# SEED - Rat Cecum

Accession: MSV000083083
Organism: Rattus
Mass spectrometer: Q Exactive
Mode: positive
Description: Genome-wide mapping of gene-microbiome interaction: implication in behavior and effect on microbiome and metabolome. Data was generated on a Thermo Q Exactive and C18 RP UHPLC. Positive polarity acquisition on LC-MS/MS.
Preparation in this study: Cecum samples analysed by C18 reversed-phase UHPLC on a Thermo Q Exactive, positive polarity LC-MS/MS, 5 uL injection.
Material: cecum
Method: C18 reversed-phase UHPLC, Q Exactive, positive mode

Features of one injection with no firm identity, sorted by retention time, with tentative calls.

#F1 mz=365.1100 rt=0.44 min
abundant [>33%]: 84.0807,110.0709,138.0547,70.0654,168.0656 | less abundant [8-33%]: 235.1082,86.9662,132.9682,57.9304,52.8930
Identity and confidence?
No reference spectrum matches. Formula: undetermined. Fragments with one fitting formula: 168.0656 C8H10NO3+, 138.0547 C7H8NO2+, 110.0709 C5H8N3+, 84.0807 C5H10N+, 70.0654 C4H8N+. Commonly read as 110.0709 (histidine immonium), 84.0807 (lysine or pipecolate immonium), 70.0654 (proline immonium), though other structures fit.

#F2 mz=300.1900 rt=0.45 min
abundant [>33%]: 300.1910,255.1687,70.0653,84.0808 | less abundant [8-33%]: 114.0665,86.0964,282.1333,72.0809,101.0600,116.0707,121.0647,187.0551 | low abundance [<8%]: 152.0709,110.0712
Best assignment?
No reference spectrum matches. Formula: undetermined. Losses from the precursor: CH3NO to 255.1687. Fragments with one fitting formula: 121.0647 C8H9O+, 116.0707 C5H10NO2+, 110.0712 C5H8N3+, 101.0600 C5H9O2+, 86.0964 C5H12N+, 84.0808 C5H10N+, 72.0809 C4H10N+, 70.0653 C4H8N+. Commonly read as 110.0712 (histidine immonium), 86.0964 (leucine or isoleucine immonium), 84.0808 (lysine or pipecolate immonium), though other structures fit.

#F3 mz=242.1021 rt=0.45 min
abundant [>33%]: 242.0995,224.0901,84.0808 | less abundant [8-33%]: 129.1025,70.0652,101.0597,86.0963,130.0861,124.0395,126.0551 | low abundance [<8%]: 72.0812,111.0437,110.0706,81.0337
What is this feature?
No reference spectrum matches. Formula: undetermined. Fragments with one fitting formula: 130.0861 C6H12NO2+, 126.0551 C6H8NO2+, 124.0395 C6H6NO2+, 111.0437 C6H7O2+, 101.0597 C5H9O2+, 86.0963 C5H12N+, 84.0808 C5H10N+, 81.0337 C5H5O+, 72.0812 C4H10N+, 70.0652 C4H8N+. Commonly read as 86.0963 (leucine or isoleucine immonium), 84.0808 (lysine or pipecolate immonium), 70.0652 (proline immonium), though other structures fit.

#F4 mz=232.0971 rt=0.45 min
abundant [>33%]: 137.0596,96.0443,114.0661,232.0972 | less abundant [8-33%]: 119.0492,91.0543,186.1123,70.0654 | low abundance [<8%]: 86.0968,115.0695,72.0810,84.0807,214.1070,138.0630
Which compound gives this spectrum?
Ion formula probably C13H14NO3+. Estimated probability 0.58.
Ranked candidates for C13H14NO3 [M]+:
  Oc1ccc[n+](CCc2ccc(O)c(O)c2)c1 (in silico) 18%
  not listed 82%
Fragment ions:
  232.0972: C13H14NO3+ precursor
  137.0596: C8H9O2+ (loss of C5H5NO)
  119.0492: C8H7O+ (loss of C5H7NO2)
  96.0443: C5H6NO+ (loss of C8H8O2)
  91.0543: C7H7+ (loss of C6H7NO3)
  70.0654: C4H8N+ (loss of C9H6O3)

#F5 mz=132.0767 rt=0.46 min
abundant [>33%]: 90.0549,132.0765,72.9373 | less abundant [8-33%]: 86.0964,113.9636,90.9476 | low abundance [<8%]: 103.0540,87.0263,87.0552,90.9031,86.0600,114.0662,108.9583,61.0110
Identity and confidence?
[M+H]+ of C4H9N3O2, probably Creatine, CN(CC(=O)O)C(=N)N. Estimated probability 0.87.
Ranked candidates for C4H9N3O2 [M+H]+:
  Creatine, CN(CC(=O)O)C(=N)N 87%
  not listed 13%
Fragment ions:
  132.0765: C4H10N3O2+ precursor
  90.0549: C3H8NO2+ (loss of CH2N2)

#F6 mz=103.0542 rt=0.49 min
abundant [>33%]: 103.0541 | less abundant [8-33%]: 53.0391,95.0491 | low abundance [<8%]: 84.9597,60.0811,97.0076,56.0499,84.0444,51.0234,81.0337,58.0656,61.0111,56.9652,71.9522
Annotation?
Composition C8H7+; not identified further. A better scan would help confirm this.

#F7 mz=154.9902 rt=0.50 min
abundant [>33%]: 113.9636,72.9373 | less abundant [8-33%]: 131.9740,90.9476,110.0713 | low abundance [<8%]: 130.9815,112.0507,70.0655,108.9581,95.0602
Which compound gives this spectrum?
Reads as inorganic or metal-containing ion. Estimated probability 0.80.

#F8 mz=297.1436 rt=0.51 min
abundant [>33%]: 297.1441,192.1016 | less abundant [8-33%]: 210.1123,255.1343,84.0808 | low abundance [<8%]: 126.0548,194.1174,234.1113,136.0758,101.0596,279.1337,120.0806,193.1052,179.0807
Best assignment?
Likely formula C14H20N2O5 ([M+H]+, ion C14H21N2O5+). Class: Carboxylic acids and derivatives. A better scan would help confirm this. Estimated probability 0.87.
Ranked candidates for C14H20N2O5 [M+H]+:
  CC(=O)NC(CCCCn1cc(O)c(=O)cc1C)C(=O)O (in silico) 6%
  CC(=O)NC(CCCCn1ccc(=O)c(O)c1C)C(=O)O (in silico) 4%
  CC(=O)NC(CCCCNCC(=O)c1ccco1)C(=O)O (in silico) 3%
  not listed 87%
Fragment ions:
  297.1441: C14H21N2O5+ precursor
  279.1337: C14H19N2O4+ (loss of H2O)
  255.1343: C12H19N2O4+ (loss of C2H2O)
  210.1123: C11H16NO3+ (loss of C3H5NO2)
  194.1174: C11H16NO2+ (loss of C3H5NO3)
  192.1016: C11H14NO2+ (loss of C3H7NO3)
  179.0807: C9H11N2O2+ (loss of C5H10O3)
  136.0758: C8H10NO+ (loss of C6H11NO4)
  126.0548: C6H8NO2+ (loss of C8H13NO3)
  120.0806: C8H10N+ (loss of C6H11NO5)
  101.0596: C5H9O2+ (loss of C9H12N2O3)
  84.0808: C5H10N+

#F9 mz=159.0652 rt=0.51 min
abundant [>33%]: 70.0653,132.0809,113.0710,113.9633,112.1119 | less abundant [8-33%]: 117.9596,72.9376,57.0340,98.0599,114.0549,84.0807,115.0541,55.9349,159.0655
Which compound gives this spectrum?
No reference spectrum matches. Formula: undetermined. Fragments with one fitting formula: 114.0549 C5H8NO2+, 113.0710 C5H9N2O+, 98.0599 C5H8NO+, 57.0340 C3H5O+.

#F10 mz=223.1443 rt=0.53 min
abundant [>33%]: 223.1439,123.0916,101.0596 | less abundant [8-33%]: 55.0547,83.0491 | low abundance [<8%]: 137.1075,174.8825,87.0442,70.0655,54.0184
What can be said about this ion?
Ion formula probably C12H19N2O2+. A better scan would help confirm this. Estimated probability 0.84.
Fragment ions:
  223.1439: C12H19N2O2+ precursor
  137.1075: C8H13N2+ (loss of C4H6O2)
  123.0916: C7H11N2+ (loss of C5H8O2)
  101.0596: C5H9O2+ (loss of C7H10N2)
  83.0491: C5H7O+ (loss of C7H12N2O)
  55.0547: C4H7+ (loss of C8H12N2O2)

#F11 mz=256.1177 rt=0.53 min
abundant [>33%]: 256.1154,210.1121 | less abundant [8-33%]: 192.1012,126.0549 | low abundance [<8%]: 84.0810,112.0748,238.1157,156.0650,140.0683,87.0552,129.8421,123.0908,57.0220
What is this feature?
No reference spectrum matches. Candidate ion formulas, none certain: C12H18NO5+ (57% of fragment height). Top candidate: [M+H]+ of C12H17NO5. Assuming C12H18NO5+: fragment formulas: 210.1121 C11H16NO3+, 192.1012 C11H14NO2+, 156.0650 C7H10NO3+, 126.0549 C6H8NO2+, 112.0748 C6H10NO+, 84.0810 C5H10N+. Losses from the precursor: CH2O2 to 210.1121, CH2O2 + H2O to 192.1012.

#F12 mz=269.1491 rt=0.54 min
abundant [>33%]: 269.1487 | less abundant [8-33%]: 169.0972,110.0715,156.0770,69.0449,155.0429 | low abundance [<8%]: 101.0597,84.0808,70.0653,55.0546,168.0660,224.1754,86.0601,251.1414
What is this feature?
Ion formula probably C13H21N2O4+. This ion alone may not settle the call. Estimated probability 0.90.
Fragment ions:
  269.1487: C13H21N2O4+ precursor
  169.0972: C8H13N2O2+ (loss of C5H8O2)
  168.0660: C8H10NO3+ (loss of C5H11NO)
  101.0597: C5H9O2+ (loss of C8H12N2O2)
  86.0601: C4H8NO+ (loss of C9H13NO3)
  84.0808: C5H10N+ (loss of C8H11NO4)
  70.0653: C4H8N+ (loss of C9H13NO4)
  69.0449: C3H5N2+
  55.0546: C4H7+

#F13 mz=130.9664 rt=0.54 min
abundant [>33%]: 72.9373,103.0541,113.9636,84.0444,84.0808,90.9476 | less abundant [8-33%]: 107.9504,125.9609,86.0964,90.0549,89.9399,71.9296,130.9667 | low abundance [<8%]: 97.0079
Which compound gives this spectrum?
Reads as iron adduct ion (FeC2H5NO2+). Estimated probability 0.97.

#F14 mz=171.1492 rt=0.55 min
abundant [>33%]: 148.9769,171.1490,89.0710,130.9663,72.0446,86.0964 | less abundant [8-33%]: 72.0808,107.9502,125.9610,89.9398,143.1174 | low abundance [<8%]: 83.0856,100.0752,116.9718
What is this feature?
Ion formula probably C9H19N2O+.

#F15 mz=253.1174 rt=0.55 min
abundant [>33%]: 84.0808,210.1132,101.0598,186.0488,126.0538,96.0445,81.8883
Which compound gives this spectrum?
Ion formula probably C12H17N2O4+. A better scan would help confirm this. Estimated probability 0.83.
Ranked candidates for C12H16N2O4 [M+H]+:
  3-methyl-2-[(2-pyridin-3-yloxyacetyl)amino]butanoic acid, CC(C)C(NC(=O)COc1cccnc1)C(=O)O 12%
  not listed 88%
Fragment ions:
  210.1132: C11H16NO3+ (loss of HNCO)
  101.0598: C5H9O2+ (loss of C7H8N2O2)
  96.0445: C5H6NO+ (loss of C7H11NO3)
  84.0808: C5H10N+ (loss of C7H7NO4)

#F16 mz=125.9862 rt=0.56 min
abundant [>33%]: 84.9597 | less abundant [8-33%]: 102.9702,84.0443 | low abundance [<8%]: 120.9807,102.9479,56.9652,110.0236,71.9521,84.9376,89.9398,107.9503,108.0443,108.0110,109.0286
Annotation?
Reads as calcium adduct ion (CaC3H4NO2+). Estimated probability 0.65.

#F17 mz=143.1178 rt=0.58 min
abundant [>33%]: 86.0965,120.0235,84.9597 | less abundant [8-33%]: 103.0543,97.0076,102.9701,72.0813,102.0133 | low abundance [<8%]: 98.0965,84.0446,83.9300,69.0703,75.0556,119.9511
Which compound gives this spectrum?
Likely formula C7H14N2O ([M+H]+, ion C7H15N2O+). Much of the strong signal is not assigned to this ion.

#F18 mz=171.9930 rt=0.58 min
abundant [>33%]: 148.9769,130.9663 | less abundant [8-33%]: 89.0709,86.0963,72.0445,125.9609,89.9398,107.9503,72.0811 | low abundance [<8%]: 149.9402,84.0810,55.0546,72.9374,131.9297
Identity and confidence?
Reads as inorganic or metal-containing ion. Estimated probability 0.80.

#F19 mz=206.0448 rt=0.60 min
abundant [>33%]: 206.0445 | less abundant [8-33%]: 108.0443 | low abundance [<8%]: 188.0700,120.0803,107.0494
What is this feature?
Ion formula probably C10H8NO4+. Estimated probability 0.59.
Fragment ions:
  206.0445: C10H8NO4+ precursor
  108.0443: C6H6NO+ (loss of C4H2O3)
  107.0494: C7H7O+ (loss of C3HNO3)

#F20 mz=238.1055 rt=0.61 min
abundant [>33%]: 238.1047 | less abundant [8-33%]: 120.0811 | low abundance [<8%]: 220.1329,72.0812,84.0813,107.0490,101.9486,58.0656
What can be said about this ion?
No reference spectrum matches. Formula: undetermined. Fragments with one fitting formula: 107.0490 C7H7O+, 72.0812 C4H10N+, 58.0656 C3H8N+.

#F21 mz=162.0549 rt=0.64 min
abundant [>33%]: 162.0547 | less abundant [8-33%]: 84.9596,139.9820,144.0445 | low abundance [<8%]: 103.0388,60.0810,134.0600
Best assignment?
Composition C9H8NO2+; not identified further.

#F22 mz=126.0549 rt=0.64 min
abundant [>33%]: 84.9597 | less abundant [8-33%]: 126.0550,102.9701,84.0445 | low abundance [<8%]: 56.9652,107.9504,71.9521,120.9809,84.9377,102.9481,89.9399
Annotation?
Composition C6H8NO2+; not identified further. A better scan would help confirm this. Much of the strong signal is not assigned to this ion.

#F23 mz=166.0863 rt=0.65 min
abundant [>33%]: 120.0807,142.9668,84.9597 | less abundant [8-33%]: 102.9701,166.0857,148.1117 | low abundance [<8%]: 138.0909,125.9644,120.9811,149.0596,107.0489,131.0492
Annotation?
[M+H]+ of C9H11NO2, probably Phenylalanine, NC(Cc1ccccc1)C(=O)O. Much of the strong signal is not assigned to this ion.

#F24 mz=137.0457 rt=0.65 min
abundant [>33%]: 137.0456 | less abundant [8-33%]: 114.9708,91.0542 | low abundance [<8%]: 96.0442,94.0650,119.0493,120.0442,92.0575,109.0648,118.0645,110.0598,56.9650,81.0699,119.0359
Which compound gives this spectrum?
Composition C5H5N4O+; not identified further.

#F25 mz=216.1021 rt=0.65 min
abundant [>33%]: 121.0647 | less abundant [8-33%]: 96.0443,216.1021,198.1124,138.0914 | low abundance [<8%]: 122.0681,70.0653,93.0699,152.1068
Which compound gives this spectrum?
Ion formula probably C13H14NO2+. Estimated probability 0.88.
Fragment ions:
  216.1021: C13H14NO2+ precursor
  121.0647: C8H9O+ (loss of C5H5NO)
  96.0443: C5H6NO+ (loss of C8H8O)
  70.0653: C4H8N+ (loss of C9H6O2)

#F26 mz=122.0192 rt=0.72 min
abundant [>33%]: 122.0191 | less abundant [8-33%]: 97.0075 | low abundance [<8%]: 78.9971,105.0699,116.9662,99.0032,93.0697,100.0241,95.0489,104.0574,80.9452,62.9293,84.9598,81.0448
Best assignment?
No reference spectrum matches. Formula: undetermined.

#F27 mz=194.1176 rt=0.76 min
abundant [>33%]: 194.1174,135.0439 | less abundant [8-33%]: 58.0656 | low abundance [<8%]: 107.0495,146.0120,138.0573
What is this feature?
Tentatively (4-carboxyphenyl)methyl-trimethylazanium, C[N+](C)(C)Cc1ccc(C(=O)O)cc1 (C11H16NO2, [M]+). Estimated probability 0.58.
Ranked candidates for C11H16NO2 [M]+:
  (4-carboxyphenyl)methyl-trimethylazanium, C[N+](C)(C)Cc1ccc(C(=O)O)cc1 58%
  (3-carboxyphenyl)methyl-trimethylazanium, C[N+](C)(C)Cc1cccc(C(=O)O)c1 6%
  not listed 36%
Fragment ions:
  194.1174: C11H16NO2+ precursor
  135.0439: C8H7O2+ (loss of C3H9N)
  107.0495: C7H7O+ (loss of C4H9NO)
  58.0656: C3H8N+ (loss of C8H8O2)

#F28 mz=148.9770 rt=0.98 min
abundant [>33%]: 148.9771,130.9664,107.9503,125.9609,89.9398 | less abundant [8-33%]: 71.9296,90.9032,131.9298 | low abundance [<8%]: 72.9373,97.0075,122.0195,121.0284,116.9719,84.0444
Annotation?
Reads as inorganic or metal-containing ion. Estimated probability 0.80.

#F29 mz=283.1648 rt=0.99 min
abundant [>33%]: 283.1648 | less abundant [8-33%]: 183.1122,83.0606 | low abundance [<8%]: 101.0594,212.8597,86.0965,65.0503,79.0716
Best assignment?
Ion formula probably C14H23N2O4+. A better scan would help confirm this. Estimated probability 0.70.
Fragment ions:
  283.1648: C14H23N2O4+ precursor
  183.1122: C9H15N2O2+ (loss of C5H8O2)
  101.0594: C5H9O2+ (loss of C9H14N2O2)
  86.0965: C5H12N+ (loss of C9H11NO4)
  83.0606: C4H7N2+
